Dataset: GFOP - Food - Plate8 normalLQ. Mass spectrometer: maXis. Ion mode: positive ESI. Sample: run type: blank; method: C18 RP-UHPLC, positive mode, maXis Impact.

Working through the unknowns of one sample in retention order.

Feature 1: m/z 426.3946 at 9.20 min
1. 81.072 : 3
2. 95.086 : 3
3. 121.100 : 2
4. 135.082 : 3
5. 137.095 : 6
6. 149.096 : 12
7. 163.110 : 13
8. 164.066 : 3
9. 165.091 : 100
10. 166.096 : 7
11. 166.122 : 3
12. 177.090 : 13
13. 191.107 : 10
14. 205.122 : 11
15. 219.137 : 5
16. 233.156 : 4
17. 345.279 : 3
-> Ranked ion formulas (unconfirmed): C26H52NO3+, score 0.86. If right, neutral C26H51NO3, [M+H]+. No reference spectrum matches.

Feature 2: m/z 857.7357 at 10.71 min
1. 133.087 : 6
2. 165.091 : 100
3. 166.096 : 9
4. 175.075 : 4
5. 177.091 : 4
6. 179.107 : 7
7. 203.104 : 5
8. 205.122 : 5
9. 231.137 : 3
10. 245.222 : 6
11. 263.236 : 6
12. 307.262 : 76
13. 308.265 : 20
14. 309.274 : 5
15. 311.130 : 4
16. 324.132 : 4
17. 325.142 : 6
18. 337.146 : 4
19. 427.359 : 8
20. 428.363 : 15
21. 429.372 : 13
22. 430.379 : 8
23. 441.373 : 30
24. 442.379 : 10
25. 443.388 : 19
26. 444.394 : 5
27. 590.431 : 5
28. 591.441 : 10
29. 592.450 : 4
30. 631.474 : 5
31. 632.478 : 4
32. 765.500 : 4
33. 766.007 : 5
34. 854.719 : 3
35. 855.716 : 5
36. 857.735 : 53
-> Ion formula probably C58H97O4+. Another ion of the same compound would help confirm this. Confidence 0.71.

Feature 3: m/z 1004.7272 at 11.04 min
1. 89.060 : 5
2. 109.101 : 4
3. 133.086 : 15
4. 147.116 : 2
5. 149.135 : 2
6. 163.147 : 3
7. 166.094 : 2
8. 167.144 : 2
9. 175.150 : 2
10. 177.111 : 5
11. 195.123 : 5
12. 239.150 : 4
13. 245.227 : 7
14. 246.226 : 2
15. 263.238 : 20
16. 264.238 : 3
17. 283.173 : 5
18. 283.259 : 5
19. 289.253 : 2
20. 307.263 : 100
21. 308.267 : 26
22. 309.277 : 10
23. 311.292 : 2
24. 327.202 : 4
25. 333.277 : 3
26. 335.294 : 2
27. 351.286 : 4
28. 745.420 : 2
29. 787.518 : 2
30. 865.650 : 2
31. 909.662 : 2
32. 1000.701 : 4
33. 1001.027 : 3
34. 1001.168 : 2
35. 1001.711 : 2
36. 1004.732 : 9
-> By mass alone: 89.060 C4H9O2+. No confident formula. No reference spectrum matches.

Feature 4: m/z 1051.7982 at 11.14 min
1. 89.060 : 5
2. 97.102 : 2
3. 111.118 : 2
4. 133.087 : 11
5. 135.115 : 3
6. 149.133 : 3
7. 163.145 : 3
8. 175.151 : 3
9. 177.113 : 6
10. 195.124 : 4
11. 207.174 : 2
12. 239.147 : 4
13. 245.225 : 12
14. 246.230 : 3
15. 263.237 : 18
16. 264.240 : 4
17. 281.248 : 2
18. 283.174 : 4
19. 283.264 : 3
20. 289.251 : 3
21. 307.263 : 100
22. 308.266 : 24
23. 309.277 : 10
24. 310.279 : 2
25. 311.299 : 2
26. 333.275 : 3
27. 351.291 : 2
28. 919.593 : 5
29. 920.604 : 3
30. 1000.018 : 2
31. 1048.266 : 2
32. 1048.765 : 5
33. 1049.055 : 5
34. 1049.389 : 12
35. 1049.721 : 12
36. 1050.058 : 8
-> By mass alone: 89.060 C4H9O2+. No confident formula. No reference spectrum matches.

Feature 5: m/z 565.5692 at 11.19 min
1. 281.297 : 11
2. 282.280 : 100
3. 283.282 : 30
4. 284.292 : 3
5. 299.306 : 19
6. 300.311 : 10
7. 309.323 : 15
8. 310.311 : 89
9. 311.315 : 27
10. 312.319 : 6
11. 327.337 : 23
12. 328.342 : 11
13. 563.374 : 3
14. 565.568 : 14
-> Tentatively N-[2-(hexadecanoylamino)ethyl]octadecanamide, CCCCCCCCCCCCCCCCCC(=O)NCCNC(=O)CCCCCCCCCCCCCCC or a related isomer (C36H72N2O2, [M+H]+). Likely class: Fatty Acyls. Confidence 0.52.
Possible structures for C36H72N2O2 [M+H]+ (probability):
N-[2-(hexadecanoylamino)ethyl]octadecanamide, CCCCCCCCCCCCCCCCCC(=O)NCCNC(=O)CCCCCCCCCCCCCCC: 0.43
something else: 0.57

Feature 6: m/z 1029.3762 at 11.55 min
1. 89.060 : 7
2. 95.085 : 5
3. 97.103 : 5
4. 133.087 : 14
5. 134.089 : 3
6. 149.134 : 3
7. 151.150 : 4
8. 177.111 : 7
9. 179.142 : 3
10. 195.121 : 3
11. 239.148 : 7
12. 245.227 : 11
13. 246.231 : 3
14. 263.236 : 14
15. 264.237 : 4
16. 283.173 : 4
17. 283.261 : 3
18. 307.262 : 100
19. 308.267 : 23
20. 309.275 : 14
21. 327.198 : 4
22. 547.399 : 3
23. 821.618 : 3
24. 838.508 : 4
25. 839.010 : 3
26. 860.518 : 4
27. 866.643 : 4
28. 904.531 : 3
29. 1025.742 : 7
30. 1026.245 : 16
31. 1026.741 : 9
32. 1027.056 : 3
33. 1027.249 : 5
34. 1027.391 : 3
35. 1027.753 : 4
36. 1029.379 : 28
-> By mass alone: 89.060 C4H9O2+. No confident formula. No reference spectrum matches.

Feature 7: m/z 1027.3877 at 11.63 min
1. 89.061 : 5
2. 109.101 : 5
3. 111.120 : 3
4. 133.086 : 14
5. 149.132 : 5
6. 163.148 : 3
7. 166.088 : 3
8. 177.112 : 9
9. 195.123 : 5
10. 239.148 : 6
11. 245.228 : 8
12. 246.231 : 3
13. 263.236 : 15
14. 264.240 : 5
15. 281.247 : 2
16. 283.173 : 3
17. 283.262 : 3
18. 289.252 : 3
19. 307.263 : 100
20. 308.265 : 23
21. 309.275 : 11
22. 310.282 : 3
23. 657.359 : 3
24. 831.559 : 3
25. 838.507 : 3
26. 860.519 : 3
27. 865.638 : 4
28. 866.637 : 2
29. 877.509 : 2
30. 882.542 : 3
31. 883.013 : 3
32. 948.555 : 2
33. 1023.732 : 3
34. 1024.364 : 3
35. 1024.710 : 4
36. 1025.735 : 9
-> By mass alone: 149.132 C11H17+, 109.101 C8H13+. No confident formula. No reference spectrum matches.

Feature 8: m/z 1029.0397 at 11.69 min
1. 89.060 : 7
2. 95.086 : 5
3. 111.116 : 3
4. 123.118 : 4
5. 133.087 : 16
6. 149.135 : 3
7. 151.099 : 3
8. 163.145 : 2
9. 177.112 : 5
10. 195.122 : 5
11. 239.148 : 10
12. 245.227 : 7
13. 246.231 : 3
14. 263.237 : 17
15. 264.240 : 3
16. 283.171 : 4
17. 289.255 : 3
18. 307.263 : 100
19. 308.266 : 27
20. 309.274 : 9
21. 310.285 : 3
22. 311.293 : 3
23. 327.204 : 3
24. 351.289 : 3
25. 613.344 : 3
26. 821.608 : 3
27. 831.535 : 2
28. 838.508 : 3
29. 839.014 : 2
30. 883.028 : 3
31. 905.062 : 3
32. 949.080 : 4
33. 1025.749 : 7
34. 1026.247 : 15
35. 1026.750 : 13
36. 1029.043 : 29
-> By mass alone: 95.086 C7H11+, 89.060 C4H9O2+. No confident formula. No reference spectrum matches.

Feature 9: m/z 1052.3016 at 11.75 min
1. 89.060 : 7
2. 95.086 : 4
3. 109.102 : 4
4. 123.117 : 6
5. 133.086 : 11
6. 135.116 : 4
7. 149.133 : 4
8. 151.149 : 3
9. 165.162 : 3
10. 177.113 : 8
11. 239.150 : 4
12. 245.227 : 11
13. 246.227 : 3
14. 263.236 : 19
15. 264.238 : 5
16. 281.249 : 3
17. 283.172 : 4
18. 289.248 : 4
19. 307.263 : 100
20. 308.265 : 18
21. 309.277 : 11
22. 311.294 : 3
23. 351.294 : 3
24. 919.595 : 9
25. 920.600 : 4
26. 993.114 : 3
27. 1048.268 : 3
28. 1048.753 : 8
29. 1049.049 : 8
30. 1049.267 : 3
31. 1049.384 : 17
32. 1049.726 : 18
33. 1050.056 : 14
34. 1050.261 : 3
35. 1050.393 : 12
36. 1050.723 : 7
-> By mass alone: 123.117 C9H15+, 89.060 C4H9O2+. No confident formula. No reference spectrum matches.

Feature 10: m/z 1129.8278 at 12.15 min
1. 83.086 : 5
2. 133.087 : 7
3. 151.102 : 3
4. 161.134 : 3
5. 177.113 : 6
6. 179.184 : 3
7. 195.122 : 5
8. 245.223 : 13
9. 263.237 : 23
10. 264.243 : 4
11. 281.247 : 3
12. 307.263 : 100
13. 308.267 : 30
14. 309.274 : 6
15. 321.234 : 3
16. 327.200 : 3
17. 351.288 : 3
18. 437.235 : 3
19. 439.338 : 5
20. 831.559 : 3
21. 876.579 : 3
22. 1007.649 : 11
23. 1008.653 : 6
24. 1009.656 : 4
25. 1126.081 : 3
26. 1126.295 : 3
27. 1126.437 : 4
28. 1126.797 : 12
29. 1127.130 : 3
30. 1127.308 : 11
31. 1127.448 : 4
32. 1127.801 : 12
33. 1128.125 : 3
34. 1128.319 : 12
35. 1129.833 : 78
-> By mass alone: 83.086 C6H11+. No confident formula. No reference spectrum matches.

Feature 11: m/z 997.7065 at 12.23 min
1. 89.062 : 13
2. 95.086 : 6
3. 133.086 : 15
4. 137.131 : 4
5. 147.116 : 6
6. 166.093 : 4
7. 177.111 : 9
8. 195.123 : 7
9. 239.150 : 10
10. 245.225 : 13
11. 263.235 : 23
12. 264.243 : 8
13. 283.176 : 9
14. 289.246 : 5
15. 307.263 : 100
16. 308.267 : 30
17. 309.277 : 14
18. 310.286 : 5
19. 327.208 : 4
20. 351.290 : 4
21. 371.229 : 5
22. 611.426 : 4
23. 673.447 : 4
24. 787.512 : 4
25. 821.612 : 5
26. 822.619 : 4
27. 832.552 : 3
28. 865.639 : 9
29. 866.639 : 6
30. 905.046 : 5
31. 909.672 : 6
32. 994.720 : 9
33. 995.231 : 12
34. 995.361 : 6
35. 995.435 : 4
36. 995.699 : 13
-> By mass alone: 95.086 C7H11+. No confident formula. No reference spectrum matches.

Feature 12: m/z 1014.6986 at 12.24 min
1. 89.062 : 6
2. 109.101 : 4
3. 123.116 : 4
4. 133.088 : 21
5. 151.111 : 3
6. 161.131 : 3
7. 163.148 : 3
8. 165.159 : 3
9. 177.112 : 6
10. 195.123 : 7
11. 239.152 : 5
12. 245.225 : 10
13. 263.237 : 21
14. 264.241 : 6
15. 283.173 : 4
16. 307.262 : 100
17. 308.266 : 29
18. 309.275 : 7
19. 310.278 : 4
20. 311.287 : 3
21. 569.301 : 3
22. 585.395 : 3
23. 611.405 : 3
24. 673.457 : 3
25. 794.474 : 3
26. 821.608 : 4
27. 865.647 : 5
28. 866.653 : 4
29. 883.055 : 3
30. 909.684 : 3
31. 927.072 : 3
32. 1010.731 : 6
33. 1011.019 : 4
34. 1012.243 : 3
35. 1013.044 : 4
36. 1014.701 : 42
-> Tentatively the lipid PI 46:5 (C55H97O13P, [M+NH4]+). Confidence 0.54.

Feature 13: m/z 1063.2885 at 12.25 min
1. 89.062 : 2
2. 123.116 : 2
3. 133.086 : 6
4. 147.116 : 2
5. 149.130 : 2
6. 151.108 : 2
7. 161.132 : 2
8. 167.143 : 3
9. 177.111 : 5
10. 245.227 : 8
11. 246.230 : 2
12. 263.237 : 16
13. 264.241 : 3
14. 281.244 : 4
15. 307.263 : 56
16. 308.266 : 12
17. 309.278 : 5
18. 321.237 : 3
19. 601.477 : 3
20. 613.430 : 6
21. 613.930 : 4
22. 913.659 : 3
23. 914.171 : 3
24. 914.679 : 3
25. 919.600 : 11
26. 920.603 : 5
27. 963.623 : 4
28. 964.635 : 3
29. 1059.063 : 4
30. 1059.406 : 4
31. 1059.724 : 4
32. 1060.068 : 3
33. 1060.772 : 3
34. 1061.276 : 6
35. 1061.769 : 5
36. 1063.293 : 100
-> By mass alone: 167.143 C11H19O+. No confident formula. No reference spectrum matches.

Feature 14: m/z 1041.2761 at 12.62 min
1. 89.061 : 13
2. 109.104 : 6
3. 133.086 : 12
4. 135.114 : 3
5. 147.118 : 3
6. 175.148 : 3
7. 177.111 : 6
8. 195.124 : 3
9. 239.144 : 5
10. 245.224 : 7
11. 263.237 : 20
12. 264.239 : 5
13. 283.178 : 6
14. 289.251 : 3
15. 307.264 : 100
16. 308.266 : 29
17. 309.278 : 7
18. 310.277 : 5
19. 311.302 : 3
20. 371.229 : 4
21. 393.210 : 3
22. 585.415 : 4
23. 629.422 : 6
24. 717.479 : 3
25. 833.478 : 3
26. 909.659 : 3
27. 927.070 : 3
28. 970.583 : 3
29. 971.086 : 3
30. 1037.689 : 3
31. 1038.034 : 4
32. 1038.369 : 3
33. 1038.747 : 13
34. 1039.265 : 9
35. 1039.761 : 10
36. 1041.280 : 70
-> By mass alone: 89.061 C4H9O2+. No confident formula. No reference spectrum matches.

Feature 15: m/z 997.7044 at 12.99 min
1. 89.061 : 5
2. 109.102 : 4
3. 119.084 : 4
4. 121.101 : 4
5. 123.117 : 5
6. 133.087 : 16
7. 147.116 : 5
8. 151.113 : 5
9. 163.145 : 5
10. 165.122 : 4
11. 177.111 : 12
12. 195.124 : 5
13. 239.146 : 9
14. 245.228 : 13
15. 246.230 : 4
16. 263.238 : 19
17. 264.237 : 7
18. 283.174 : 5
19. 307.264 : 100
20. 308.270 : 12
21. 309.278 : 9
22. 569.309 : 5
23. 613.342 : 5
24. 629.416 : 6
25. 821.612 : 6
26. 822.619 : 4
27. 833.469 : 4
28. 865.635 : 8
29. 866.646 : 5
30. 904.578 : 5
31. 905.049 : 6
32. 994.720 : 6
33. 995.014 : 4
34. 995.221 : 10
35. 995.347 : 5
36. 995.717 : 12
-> By mass alone: 123.117 C9H15+. No confident formula. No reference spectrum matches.

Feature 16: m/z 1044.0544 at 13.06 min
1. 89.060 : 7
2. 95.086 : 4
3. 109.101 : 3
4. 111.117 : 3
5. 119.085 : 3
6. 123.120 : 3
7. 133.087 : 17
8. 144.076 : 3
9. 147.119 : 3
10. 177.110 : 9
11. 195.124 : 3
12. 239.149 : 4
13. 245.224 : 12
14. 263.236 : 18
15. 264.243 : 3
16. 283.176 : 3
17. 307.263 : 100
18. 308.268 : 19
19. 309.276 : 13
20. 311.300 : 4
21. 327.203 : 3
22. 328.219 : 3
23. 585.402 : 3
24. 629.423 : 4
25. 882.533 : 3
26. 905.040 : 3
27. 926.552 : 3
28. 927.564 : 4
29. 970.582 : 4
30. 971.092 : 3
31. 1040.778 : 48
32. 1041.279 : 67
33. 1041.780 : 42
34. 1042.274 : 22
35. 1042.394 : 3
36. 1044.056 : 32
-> By mass alone: 89.060 C4H9O2+. No confident formula. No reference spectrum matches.
